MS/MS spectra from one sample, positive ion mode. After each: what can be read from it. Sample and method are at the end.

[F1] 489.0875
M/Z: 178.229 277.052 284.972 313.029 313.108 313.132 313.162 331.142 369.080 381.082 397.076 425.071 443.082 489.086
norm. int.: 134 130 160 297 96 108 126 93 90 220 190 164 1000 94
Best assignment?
Losses from the precursor: CH2O2 to 443.082, CH2O2 + H2O to 425.071. CE 15.

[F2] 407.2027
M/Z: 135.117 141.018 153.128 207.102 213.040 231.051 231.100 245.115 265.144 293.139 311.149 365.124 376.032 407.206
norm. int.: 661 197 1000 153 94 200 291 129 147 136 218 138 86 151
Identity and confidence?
Formula candidates: C17H31N2O9+, score 0.31. Small ions: 153.128 C10H17O+, 141.018 C6H5O4+, 135.117 C10H15+. CE 20.

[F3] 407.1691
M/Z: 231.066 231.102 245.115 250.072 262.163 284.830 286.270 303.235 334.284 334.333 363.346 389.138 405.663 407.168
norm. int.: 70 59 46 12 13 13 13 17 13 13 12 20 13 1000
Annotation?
Ion formula probably C19H28NaO8+. This scan alone may not settle the call. CE 10.

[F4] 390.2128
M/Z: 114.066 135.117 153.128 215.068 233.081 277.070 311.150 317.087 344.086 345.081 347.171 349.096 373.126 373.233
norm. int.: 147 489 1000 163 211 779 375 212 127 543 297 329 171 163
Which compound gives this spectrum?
Small ions: 153.128 C10H17O+, 135.117 C10H15+, 114.066 C4H8N3O+. CE 15.

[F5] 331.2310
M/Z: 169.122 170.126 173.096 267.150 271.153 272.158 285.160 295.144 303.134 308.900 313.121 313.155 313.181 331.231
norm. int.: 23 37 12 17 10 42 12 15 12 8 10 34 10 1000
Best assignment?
Ion formula probably C17H32NO5+. The selected precursor is its M+1 isotope peak. CE 15.

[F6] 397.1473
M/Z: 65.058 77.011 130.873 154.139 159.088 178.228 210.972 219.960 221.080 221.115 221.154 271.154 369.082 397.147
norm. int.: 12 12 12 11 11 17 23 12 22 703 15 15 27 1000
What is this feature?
Ion formula probably C17H26NaO9+. The call may need more than this one scan. Estimated probability 0.73. CE 10.
Peaks: 221.115 C11H18NaO3+ loss of C6H8O6 | 397.147 C17H26NaO9+ precursor
Ranked candidates for C17H26O9 [M+Na]+: Dihydrosyringin, COc1cc(CCCO)cc(OC)c1OC1OC(CO)C(O)C(O)C1O (15%) | none of these (85%)

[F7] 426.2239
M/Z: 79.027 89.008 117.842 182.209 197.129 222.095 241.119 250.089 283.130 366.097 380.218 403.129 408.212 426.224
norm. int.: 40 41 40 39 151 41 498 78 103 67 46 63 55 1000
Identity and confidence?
Ion formula probably C20H32N3O7+. Estimated probability 0.69. CE 15.
Peaks: 197.129 C10H17N2O2+ | 241.119 C11H17N2O4+ loss of C9H15NO3 | 283.130 C13H19N2O5+ loss of C7H13NO2 | 380.218 C19H30N3O5+ loss of CH2O2 | 408.212 C20H30N3O6+ loss of H2O | 426.224 C20H32N3O7+ precursor

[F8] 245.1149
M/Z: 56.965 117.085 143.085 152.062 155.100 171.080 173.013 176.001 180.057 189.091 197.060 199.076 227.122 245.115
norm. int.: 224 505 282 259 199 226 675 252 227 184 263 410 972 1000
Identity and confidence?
Small ions: 171.080 C12H11O+. CE 30.

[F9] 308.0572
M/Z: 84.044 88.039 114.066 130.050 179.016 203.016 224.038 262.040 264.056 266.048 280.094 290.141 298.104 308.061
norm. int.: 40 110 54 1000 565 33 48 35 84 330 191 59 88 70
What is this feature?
Small ions: 130.050 C5H8NO3+, 88.039 C3H6NO2+. CE 20.

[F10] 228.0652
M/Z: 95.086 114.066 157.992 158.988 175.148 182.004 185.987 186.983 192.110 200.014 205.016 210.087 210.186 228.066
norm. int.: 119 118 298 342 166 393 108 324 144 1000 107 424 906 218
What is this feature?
Small ions: 114.066 C4H8N3O+. CE 20.

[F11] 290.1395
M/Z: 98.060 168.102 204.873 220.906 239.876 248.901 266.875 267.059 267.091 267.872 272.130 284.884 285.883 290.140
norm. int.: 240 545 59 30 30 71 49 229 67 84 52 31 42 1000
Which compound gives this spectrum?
Tentatively Benzoylecgonine, CN1C2CCC1C(C(=O)O)C(OC(=O)c1ccccc1)C2 (C16H19NO4, [M+H]+). Estimated probability 0.56. CE 20.
Peaks: 98.060 C5H8NO+ loss of C11H12O3 | 168.102 C9H14NO2+ loss of C7H6O2 | 290.140 C16H20NO4+ precursor
Ranked candidates for C16H19NO4 [M+H]+: Benzoylecgonine, CN1C2CCC1C(C(=O)O)C(OC(=O)c1ccccc1)C2 (56%) | Norcocaine, COC(=O)C1C2CCC(CC1OC(=O)c1ccccc1)N2 (17%) | none of these (27%)

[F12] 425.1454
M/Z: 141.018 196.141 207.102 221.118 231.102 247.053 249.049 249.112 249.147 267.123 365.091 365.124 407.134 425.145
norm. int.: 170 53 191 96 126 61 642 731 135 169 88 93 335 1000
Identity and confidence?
Ion formula probably C20H25O10+. Estimated probability 0.63. CE 15.
Peaks: 141.018 C6H5O4+ | 207.102 C12H15O3+ | 221.118 C13H17O3+ | 231.102 C14H15O3+ loss of C6H10O7 | 249.112 C14H17O4+ loss of C6H8O6 | 267.123 C14H19O5+ loss of C6H6O5 | 365.124 C18H21O8+ loss of C2H4O2 | 407.134 C20H23O9+ loss of H2O | 425.145 C20H25O10+ precursor

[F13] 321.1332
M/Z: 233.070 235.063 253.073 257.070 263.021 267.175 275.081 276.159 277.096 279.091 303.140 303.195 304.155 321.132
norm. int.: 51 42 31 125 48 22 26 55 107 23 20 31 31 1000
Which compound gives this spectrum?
Unknown. CE 20.

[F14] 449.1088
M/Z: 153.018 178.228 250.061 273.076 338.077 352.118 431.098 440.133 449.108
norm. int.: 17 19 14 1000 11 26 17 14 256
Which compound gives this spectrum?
Ion formula probably C21H21O11+. Estimated probability 0.79. CE 10.
Peaks: 273.076 C15H13O5+ loss of C6H8O6 | 449.108 C21H21O11+ precursor

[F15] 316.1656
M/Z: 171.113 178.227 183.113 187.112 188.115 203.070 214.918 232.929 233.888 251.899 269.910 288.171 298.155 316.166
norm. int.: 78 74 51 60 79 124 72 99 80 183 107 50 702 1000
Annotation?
C17H22N3O3+; most likely C17H21N3O3 as [M+H]+. No structure assigned. Estimated probability 0.74. CE 15.
Peaks: 171.113 C8H15N2O2+ loss of C9H7NO | 183.113 C9H15N2O2+ loss of C8H7NO | 187.112 C13H15O+ loss of C4H7N3O2 | 203.070 C12H11O3+ loss of C5H11N3 | 288.171 C16H22N3O2+ loss of CO | 298.155 C17H20N3O2+ loss of H2O | 316.166 C17H22N3O3+ precursor

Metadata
Source given for the study: Homo sapiens
Title: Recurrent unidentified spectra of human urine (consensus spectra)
